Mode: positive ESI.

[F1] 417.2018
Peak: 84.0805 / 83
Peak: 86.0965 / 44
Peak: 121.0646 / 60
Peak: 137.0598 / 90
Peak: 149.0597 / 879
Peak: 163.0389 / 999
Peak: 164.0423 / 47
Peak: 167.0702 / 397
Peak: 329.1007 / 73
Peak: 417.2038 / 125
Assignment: Candidate ion formulas, none certain: C22H29N2O6+, score 0.85. The first would be C22H28N2O6 as [M+H]+. Assuming C22H29N2O6+: assigned ions: 329.1007 C18H17O6+, 167.0702 C9H11O3+, 163.0389 C9H7O3+, 149.0597 C9H9O2+, 137.0598 C8H9O2+, 121.0646 C8H9O+, 86.0965 C5H12N+, 84.0805 C5H10N+. It comes off at 2.5 min.

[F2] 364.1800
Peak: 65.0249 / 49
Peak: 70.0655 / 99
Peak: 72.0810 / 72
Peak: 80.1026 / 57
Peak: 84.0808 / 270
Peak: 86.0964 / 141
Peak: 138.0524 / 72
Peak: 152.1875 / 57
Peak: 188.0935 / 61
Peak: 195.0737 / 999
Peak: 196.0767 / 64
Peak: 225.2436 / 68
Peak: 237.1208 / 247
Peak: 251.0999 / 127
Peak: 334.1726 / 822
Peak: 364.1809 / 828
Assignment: Fragments with one fitting formula: 86.0964 C5H12N+, 84.0808 C5H10N+, 72.0810 C4H10N+, 70.0655 C4H8N+. Commonly read as 84.0808 (lysine or pipecolate immonium), though other structures fit. It comes off at 2.5 min.

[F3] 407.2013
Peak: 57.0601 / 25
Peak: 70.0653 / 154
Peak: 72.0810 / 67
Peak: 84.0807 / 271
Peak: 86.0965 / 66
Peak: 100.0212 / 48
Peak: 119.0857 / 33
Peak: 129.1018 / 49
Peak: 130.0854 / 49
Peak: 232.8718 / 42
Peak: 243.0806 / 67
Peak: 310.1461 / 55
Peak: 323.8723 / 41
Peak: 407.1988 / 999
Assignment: Fragments with one fitting formula: 119.0857 C9H11+, 86.0965 C5H12N+, 84.0807 C5H10N+, 72.0810 C4H10N+, 70.0653 C4H8N+. Commonly read as 86.0965 (leucine or isoleucine immonium), 84.0807 (lysine or pipecolate immonium), 70.0653 (proline immonium), though other structures fit. It comes off at 2.5 min.

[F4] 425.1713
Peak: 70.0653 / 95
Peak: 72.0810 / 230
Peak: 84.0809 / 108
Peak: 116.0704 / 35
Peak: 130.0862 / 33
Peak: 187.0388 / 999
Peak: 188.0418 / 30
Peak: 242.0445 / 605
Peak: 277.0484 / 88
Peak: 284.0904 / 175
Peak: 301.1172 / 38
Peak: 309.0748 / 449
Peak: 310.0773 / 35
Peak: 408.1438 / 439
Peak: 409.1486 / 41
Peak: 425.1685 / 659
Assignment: C23H25N2O6+; most likely C23H24N2O6 as [M+H]+. No structure assigned. Estimated probability 0.86. It comes off at 2.5 min.
Fragment ions: 70.0653: C4H8N+; 72.0810: C4H10N+; 84.0809: C5H10N+; 187.0388: C11H7O3+; 242.0445: C13H8NO4+; 277.0484: C17H9O4+; 309.0748: C18H13O5+; 408.1438: C23H22NO6+ (NH3 lost); 425.1685: C23H25N2O6+ precursor

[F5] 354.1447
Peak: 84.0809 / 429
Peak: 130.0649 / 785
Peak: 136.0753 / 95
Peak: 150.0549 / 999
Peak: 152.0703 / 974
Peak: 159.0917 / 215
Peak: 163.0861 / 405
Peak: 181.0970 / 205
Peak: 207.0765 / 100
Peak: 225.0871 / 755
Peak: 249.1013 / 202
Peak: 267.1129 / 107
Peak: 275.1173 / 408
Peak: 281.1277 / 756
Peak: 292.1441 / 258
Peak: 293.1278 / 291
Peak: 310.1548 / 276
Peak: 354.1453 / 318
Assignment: C19H20N3O4+; most likely C19H19N3O4 as [M+H]+. No structure assigned. Estimated probability 0.86. It comes off at 2.5 min.
Possible structures for C19H19N3O4 [M+H]+ (probability): 0.46 Cc1ncc(CO)c(C2NC(C(=O)O)Cc3c2[nH]c2ccccc32)c1O; 0.09 Cc1ncc(CO)c(C=NC(Cc2c[nH]c3ccccc23)C(=O)O)c1O; 0.03 O=C(O)C1=CC(=CC=NC(Cc2c[nH]c3ccccc23)C(=O)O)CCN1; 0.42 something else
Fragment ions: 84.0809: C5H10N+; 130.0649: C9H8N+; 136.0753: C8H10NO+; 150.0549: C8H8NO2+; 152.0703: C8H10NO2+; 159.0917: C10H11N2+; 163.0861: C9H11N2O+; 181.0970: C9H13N2O2+; 207.0765: C10H11N2O3+; 225.0871: C10H13N2O4+; 249.1013: C16H13N2O+; 267.1129: C16H15N2O2+ (C3H5NO2 lost); 275.1173: C18H15N2O+ (CH5NO3 lost); 281.1277: C17H17N2O2+ (C2H3NO2 lost); 292.1441: C18H18N3O+ (CH2O3 lost); 293.1278: C18H17N2O2+ (CH3NO2 lost); 310.1548: C18H20N3O2+ (CO2 lost); 354.1453: C19H20N3O4+ precursor

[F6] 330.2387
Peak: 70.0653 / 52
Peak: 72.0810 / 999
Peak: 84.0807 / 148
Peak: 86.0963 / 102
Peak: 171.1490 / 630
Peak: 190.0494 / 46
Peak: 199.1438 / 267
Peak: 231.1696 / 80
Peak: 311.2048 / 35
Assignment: C16H32N3O4+; most likely C16H31N3O4 as [M+H]+. No structure assigned. Estimated probability 0.98. It comes off at 2.6 min.
Possible structures for C16H31N3O4 [M+H]+ (probability): 0.29 Val-Val-Leu, CC(C)CC(NC(=O)C(NC(=O)C(N)C(C)C)C(C)C)C(=O)O; 0.18 Val-Val-Ile, CCC(C)C(NC(=O)C(NC(=O)C(N)C(C)C)C(C)C)C(=O)O; 0.53 something else
Fragment ions: 70.0653: C4H8N+; 72.0810: C4H10N+; 84.0807: C5H10N+; 86.0963: C5H12N+; 171.1490: C9H19N2O+; 199.1438: C10H19N2O2+; 231.1696: C11H23N2O3+ (C5H9NO lost)

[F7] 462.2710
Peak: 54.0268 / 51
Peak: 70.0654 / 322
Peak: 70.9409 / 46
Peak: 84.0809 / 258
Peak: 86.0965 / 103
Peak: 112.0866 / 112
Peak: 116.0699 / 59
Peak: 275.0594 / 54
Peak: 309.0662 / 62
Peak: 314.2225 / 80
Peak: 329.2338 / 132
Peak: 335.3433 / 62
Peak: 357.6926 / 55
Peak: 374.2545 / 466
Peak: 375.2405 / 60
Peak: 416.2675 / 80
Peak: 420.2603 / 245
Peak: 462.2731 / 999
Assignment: Best ion formula, uncertain: C23H36N5O5+. A better scan would help confirm this. Estimated probability 0.78. It comes off at 2.6 min.
Fragment ions: 70.0654: C4H8N+; 84.0809: C5H10N+; 86.0965: C5H12N+; 112.0866: C5H10N3+; 116.0699: C5H10NO2+; 314.2225: C19H28N3O+; 329.2338: C19H29N4O+; 374.2545: C20H32N5O2+ (C3H4O3 lost); 420.2603: C21H34N5O4+ (C2H2O lost); 462.2731: C23H36N5O5+ precursor

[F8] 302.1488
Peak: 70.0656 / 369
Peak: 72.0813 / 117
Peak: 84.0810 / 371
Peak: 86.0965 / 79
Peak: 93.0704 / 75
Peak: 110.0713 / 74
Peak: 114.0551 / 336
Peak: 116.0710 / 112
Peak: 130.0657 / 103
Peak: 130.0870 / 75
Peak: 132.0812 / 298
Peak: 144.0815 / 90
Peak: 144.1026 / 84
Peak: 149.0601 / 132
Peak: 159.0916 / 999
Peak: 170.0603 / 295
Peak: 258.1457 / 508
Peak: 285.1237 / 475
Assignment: Likely trp-pro, NC(Cc1c[nH]c2ccccc12)C(=O)N1CCCC1C(=O)O or a close isomer (C16H19N3O3, [M+H]+). Estimated probability 0.88. It comes off at 2.6 min.
Possible structures for C16H19N3O3 [M+H]+ (probability): 0.88 trp-pro, NC(Cc1c[nH]c2ccccc12)C(=O)N1CCCC1C(=O)O; 0.12 something else
Fragment ions: 70.0656: C4H8N+; 72.0813: C4H10N+; 84.0810: C5H10N+; 86.0965: C5H12N+; 93.0704: C7H9+; 110.0713: C5H8N3+; 114.0551: C5H8NO2+; 116.0710: C5H10NO2+; 130.0657: C9H8N+; 130.0870: C6H12NO2+; 132.0812: C9H10N+; 144.0815: C10H10N+; 144.1026: C7H14NO2+; 149.0601: C9H9O2+; 159.0916: C10H11N2+; 170.0603: C11H8NO+; 285.1237: C16H17N2O3+ (NH3 lost)

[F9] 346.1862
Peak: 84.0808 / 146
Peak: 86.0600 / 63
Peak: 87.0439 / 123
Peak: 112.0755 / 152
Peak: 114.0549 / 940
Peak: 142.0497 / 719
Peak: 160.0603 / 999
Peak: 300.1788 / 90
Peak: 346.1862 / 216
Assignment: Fragments with one fitting formula: 160.0603 C6H10NO4+, 142.0497 C6H8NO3+, 114.0549 C5H8NO2+, 112.0755 C6H10NO+, 87.0439 C4H7O2+, 86.0600 C4H8NO+, 84.0808 C5H10N+. It comes off at 2.6 min.

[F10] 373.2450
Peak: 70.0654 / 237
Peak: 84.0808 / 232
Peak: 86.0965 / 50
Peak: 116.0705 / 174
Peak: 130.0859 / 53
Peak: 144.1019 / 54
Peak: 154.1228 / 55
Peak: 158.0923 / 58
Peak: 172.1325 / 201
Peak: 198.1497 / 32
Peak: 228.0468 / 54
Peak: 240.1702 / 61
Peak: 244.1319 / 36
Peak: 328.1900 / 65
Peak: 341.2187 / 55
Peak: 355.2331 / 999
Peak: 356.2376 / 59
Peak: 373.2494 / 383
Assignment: Candidate ion formulas, none certain: C17H33N4O5+, score 0.55. The first would be C17H32N4O5 as [M+H]+. Assuming C17H33N4O5+: main product ions: 355.2331 C17H31N4O4+, 341.2187 C16H29N4O4+, 240.1702 C12H22N3O2+, 172.1325 C9H18NO2+, 158.0923 C6H12N3O2+, 154.1228 C9H16NO+, 144.1019 C7H14NO2+, 130.0859 C6H12NO2+, 116.0705 C5H10NO2+, 86.0965 C5H12N+, 84.0808 C5H10N+, 70.0654 C4H8N+. It comes off at 2.6 min.

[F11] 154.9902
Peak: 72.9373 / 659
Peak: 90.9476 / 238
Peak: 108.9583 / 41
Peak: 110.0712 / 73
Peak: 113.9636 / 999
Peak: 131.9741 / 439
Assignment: Reads as inorganic or metal-containing ion. Estimated probability 0.80. It comes off at 2.6 min.

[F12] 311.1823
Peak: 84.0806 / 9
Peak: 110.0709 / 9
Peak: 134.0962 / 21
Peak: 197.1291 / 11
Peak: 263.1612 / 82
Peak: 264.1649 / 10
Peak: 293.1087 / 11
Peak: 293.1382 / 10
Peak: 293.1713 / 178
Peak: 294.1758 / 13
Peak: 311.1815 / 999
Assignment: Best ion formula, uncertain: C15H28NaO5+. Estimated probability 0.58. It comes off at 2.6 min.
Fragment ions: 263.1612: C14H24NaO3+ (CH4O2 lost); 293.1713: C15H26NaO4+ (H2O lost); 311.1815: C15H28NaO5+ precursor

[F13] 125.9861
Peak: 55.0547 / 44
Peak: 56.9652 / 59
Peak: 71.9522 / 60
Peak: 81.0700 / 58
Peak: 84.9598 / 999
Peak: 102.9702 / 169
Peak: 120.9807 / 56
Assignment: Reads as calcium adduct ion (CaC3H4NO2+). Estimated probability 0.65. It comes off at 2.6 min.

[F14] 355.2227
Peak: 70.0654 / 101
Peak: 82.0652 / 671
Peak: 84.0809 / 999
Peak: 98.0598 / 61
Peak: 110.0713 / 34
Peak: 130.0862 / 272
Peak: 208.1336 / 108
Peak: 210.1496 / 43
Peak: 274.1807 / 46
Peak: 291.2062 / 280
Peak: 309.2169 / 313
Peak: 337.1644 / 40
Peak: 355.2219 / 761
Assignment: Best ion formula, uncertain: C18H31N2O5+. A better scan would help confirm this. Estimated probability 0.83. It comes off at 2.6 min.
Fragment ions: 70.0654: C4H8N+; 82.0652: C5H8N+; 84.0809: C5H10N+; 98.0598: C5H8NO+; 130.0862: C6H12NO2+; 208.1336: C12H18NO2+; 210.1496: C12H20NO2+; 274.1807: C17H24NO2+ (CH7NO3 lost); 291.2062: C17H27N2O2+ (CH2O2 + H2O lost); 309.2169: C17H29N2O3+ (CH2O2 lost); 355.2219: C18H31N2O5+ precursor

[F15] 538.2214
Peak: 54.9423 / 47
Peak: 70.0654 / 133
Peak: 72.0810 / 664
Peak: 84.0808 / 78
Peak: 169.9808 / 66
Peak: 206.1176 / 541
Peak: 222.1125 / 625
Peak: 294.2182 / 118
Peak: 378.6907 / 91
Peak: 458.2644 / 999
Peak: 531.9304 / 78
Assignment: C25H36N3O8S+; most likely C25H35N3O8S as [M+H]+. No structure assigned. Estimated probability 0.79. It comes off at 2.6 min.
Fragment ions: 70.0654: C4H8N+; 72.0810: C4H10N+; 84.0808: C5H10N+; 206.1176: C12H16NO2+; 222.1125: C12H16NO3+; 294.2182: C16H28N3O2+; 458.2644: C25H36N3O5+ (SO3 lost)

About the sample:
Species: Mus musculus
Acquired on: Q Exactive
Study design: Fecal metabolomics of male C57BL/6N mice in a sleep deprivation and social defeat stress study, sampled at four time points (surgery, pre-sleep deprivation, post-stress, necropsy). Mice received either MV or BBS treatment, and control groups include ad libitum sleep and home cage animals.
Sleep: ad libitum
Extract: methanol-water (1:1)
Strain: C57BL/6N
Method: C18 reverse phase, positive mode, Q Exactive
Time: pre sleep deprivation
Treatment: MV
Material: stool
Latitude and longitude as deposited: 42.06 N, 87.67 W
Data set: ONR Primary - Stool
